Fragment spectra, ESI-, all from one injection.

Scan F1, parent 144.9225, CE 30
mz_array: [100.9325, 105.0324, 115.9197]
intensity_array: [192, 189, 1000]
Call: Likely inorganic or metal-containing ion. A better scan would help confirm this. Confidence 0.78. tR 1.1 min.

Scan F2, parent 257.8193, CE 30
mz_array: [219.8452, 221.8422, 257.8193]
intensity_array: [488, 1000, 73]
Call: Likely inorganic or metal-containing ion. Confidence 0.80. tR 1.1 min.

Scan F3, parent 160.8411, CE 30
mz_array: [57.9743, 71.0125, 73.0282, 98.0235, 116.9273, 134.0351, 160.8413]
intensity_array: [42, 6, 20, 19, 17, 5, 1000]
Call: Likely inorganic or metal-containing ion. A better scan would help confirm this. Confidence 0.78. tR 1.1 min.

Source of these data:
Organism: Arabidopsis thaliana
Mass spectrometer: Thermo Q Exactive HF hybrid Orbitrap
Preparation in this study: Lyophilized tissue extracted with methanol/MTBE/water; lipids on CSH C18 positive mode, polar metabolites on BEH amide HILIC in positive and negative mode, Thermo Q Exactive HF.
Method: HILIC amide, negative mode
Material: plant tissue
Project: Arabidopsis Nit1 knockout metabolomics
